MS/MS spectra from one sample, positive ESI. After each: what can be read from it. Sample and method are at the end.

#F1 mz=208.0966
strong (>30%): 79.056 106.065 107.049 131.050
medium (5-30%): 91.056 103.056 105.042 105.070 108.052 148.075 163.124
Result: Best ion formula, uncertain: C11H14NO3+. The call may need more than this one scan. (p = 0.82). Elutes at 2.9 min.
Peaks:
105.070 C8H9+
106.065 C7H8N+
107.049 C7H7O+
148.075 C9H10NO+ loss of C2H4O2
Structure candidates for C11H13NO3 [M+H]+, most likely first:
3-acetamido-3-phenylpropanoic acid, CC(=O)NC(CC(=O)O)c1ccccc1: 0.54
not listed: 0.46

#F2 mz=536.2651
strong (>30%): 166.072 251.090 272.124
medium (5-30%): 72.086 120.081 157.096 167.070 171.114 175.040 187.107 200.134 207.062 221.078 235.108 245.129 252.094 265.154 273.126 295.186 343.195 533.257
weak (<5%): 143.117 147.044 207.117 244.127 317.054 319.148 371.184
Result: By mass alone: 167.070 C9H11O3+, 166.072 C6H8N5O+, 120.081 C8H10N+. No formula scored well. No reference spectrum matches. Elutes at 3.7 min.

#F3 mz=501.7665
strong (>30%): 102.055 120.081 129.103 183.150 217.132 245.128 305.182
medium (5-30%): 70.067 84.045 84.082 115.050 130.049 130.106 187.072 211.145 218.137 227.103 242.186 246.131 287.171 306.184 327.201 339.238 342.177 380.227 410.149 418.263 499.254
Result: By mass alone: 130.049 C5H8NO3+, 129.103 C6H13N2O+, 120.081 C8H10N+, 115.050 C4H7N2O2+, 102.055 C4H8NO2+, 84.045 C4H6NO+. Possible markers: 120.081 (phenylalanine immonium). No formula scored well. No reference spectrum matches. Elutes at 3.6 min.

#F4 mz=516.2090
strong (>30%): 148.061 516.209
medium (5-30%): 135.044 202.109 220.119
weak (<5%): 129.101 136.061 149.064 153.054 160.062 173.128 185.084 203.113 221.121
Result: By mass alone: 160.062 C7H6N5+, 148.061 C6H6N5+. No formula scored well. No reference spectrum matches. Elutes at 3.5 min.

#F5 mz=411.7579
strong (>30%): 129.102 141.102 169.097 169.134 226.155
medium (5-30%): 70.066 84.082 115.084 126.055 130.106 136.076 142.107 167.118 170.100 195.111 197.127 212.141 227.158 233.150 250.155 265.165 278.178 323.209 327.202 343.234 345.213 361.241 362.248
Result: By mass alone: 169.134 C9H17N2O+, 169.097 C8H13N2O2+, 129.102 C6H13N2O+, 126.055 C6H8NO2+. No formula scored well. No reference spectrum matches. Elutes at 3.3 min.

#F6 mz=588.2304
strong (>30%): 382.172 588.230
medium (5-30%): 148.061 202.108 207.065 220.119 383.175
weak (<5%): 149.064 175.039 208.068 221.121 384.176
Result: Best ion formula, uncertain: C27H34N5O10+. (p = 0.54). Elutes at 3.5 min.
Peaks:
148.061 C6H6N5+
175.039 C10H7O3+
202.108 C10H12N5+
207.065 C11H11O4+
220.119 C10H14N5O+
382.172 C16H24N5O6+
588.230 C27H34N5O10+ (precursor)
Structure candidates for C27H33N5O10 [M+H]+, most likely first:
COc1cc(C=CC(=O)OCC2OC(OCC(C)=CCNc3ncnc4nc[nH]c34)C(O)C(O)C2O)cc(OC)c1O (in silico): 0.10
not listed: 0.90

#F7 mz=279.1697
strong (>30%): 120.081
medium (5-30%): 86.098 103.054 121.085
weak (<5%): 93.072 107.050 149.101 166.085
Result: Tentatively H-Phe-Leu-OH, CC(C)CC(NC(=O)C(N)Cc1ccccc1)C(=O)O or a related isomer (C15H22N2O3, [M+H]+). (p = 0.54). Elutes at 3.5 min.
Peaks:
103.054 C8H7+
120.081 C8H10N+

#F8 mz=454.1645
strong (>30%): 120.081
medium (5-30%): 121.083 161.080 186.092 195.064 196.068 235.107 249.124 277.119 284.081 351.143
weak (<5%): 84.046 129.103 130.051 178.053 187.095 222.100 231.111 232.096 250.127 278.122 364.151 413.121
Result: Ion C20H28N3O7S+, likely [M+H]+ of C20H27N3O7S; structure open. (p = 0.80). Elutes at 3.0 min.
Peaks:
120.081 C8H10N+
161.080 C7H13O4+
186.092 C12H12NO+
195.064 C10H11O4+
235.107 C12H15N2O3+
249.124 C13H17N2O3+
277.119 C14H17N2O4+
284.081 C12H16N2O4S+•
351.143 C18H23O7+
Structure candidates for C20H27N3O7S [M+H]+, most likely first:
C=CC[S+]([O-])CC(NC(=O)C(Cc1ccccc1)NC(=O)CCC(N)C(=O)O)C(=O)O (in silico): 0.16
not listed: 0.84

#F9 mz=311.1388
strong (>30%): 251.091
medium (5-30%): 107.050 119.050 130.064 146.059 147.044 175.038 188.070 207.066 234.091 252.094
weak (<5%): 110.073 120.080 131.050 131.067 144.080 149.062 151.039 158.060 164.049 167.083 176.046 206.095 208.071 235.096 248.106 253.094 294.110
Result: Best ion formula, uncertain: C18H19N2O3+. Some main peaks are unassigned, so the spectrum may be mixed. Elutes at 3.5 min.

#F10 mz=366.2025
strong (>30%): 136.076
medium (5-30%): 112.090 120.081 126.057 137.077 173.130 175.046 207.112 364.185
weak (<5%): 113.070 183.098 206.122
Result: Best ion formula, uncertain: C18H28N3O5+. The call may need more than this one scan. (p = 0.63). Elutes at 3.2 min.
Peaks:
120.081 C8H10N+
136.076 C8H10NO+
207.112 C11H15N2O2+

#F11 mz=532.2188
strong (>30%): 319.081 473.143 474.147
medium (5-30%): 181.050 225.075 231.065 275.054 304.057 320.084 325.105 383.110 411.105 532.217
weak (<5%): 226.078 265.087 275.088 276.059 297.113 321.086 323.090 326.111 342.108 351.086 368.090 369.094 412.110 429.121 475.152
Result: Ion C27H34NO10+, likely [M]+ of C27H34NO10; structure open. (p = 0.80). Elutes at 3.6 min.
Peaks:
181.050 C9H9O4+
225.075 C11H13O5+
231.065 C13H11O4+
265.087 C17H13O3+
275.054 C14H11O6+
297.113 C18H17O4+
319.081 C16H15O7+
473.143 C24H25O10+ loss of C3H9N
532.217 C27H34NO10+ (precursor)
Structure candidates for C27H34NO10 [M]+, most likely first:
COc1cc(C2c3c(cc(OC)c(O)c3OC)C=C(C(=O)O)C2C(=O)OCC[N+](C)(C)C)cc(OC)c1O (in silico): 0.12
not listed: 0.88

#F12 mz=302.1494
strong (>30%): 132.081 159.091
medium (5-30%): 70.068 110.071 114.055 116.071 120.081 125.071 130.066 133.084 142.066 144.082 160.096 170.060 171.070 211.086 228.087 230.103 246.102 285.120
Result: Likely trp-pro, NC(Cc1c[nH]c2ccccc12)C(=O)N1CCCC1C(=O)O or a close isomer (C16H19N3O3, [M+H]+). Likely class: Carboxylic acids and derivatives. (p = 0.83). Elutes at 3.3 min.
Peaks:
110.071 C5H8N3+
114.055 C5H8NO2+
116.071 C5H10NO2+
120.081 C8H10N+
125.071 C6H9N2O+
132.081 C9H10N+
159.091 C10H11N2+
170.060 C11H8NO+
211.086 C13H11N2O+ loss of C3H9NO2
Structure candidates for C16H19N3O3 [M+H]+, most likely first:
trp-pro, NC(Cc1c[nH]c2ccccc12)C(=O)N1CCCC1C(=O)O: 0.83
not listed: 0.17

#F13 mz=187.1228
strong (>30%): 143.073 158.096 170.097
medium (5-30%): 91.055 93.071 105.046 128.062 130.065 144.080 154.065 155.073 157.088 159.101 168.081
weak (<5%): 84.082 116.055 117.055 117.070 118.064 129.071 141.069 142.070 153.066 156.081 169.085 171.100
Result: Tentatively Tetrahydroharman, CC1NCCc2c1[nH]c1ccccc21 (C12H14N2, [M+H]+). (p = 0.62). Elutes at 3.0 min.
Peaks:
91.055 C7H7+ loss of C5H8N2
130.065 C9H8N+ loss of C3H7N
143.073 C10H9N+•
144.080 C10H10N+ loss of C2H5N
155.073 C11H9N+•
158.096 C11H12N+ loss of CH3N
170.097 C12H12N+ loss of NH3
Structure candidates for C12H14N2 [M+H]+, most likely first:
Tetrahydroharman, CC1NCCc2c1[nH]c1ccccc21: 0.62
1-methyl-2,3,4,5-tetrahydro-1H-pyrido[4,3-b]indole, CC1NCCc2[nH]c3ccccc3c21: 0.06
not listed: 0.32

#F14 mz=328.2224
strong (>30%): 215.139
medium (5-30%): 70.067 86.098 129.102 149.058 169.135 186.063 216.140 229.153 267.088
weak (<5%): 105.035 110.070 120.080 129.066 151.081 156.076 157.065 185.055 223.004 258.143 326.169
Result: Best ion formula, uncertain: C16H30N3O4+. The call may need more than this one scan. (p = 0.69). Elutes at 3.0 min.
Peaks:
110.070 C5H8N3+
120.080 C8H10N+
129.102 C6H13N2O+
149.058 C7H7N3O+•
185.055 C7H9N2O4+
215.139 C10H19N2O3+
Structure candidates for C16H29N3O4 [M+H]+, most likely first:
Diprotin B, CC(C)CC(NC(=O)C1CCCN1C(=O)C(N)C(C)C)C(=O)O: 0.11
CCC(C)C(NC(=O)C1CCCN1C(=O)C(N)C(C)C)C(=O)O: 0.08
not listed: 0.81

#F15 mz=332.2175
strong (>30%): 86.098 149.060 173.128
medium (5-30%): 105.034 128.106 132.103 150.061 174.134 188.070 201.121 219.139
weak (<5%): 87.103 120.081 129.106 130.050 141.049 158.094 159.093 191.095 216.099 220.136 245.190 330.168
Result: Best ion formula, uncertain: C15H30N3O5+. The call may need more than this one scan. (p = 0.58). Elutes at 3.5 min.
Peaks:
105.034 C7H5O+
128.106 C7H14NO+
130.050 C5H8NO3+
132.103 C6H14NO2+
149.060 C9H9O2+
173.128 C8H17N2O2+
219.139 C14H19O2+

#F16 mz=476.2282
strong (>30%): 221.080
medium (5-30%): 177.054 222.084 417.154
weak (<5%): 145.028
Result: Best ion formula, uncertain: C25H34NO8+. (p = 0.62). Elutes at 3.4 min.
Peaks:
177.054 C10H9O3+
221.080 C12H13O4+
417.154 C22H25O8+ loss of C3H9N

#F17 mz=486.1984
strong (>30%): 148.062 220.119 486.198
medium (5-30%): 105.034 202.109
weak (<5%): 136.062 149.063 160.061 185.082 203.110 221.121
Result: Best ion formula, uncertain: C23H28N5O7+. (p = 0.90). Elutes at 3.3 min.
Peaks:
105.034 C7H5O+
136.062 C5H6N5+
148.062 C6H6N5+
202.109 C10H12N5+
220.119 C10H14N5O+
486.198 C23H28N5O7+ (precursor)

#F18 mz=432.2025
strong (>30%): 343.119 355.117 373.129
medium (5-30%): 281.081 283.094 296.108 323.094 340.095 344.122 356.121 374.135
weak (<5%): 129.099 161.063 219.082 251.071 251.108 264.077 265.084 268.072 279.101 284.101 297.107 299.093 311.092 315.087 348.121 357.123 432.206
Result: Precursor loses C3H9N to 373.129. No formula scored well. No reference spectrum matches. Elutes at 3.7 min.

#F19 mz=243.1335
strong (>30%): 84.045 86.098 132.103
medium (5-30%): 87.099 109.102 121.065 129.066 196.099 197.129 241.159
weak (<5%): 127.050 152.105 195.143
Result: Best ion formula, uncertain: C11H19N2O4+. The call may need more than this one scan. (p = 0.70). Elutes at 3.0 min.
Peaks:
84.045 C4H6NO+
109.102 C8H13+
121.065 C8H9O+
127.050 C5H7N2O2+
129.066 C5H9N2O2+
197.129 C10H17N2O2+ loss of CH2O2

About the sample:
Source given for the study: food metagenome
Acquired on: maXis
Sample: method: dilution 1x; extract: ethanol
Data set: GFOP - Food - Plate16 fruit/veg
MassIVE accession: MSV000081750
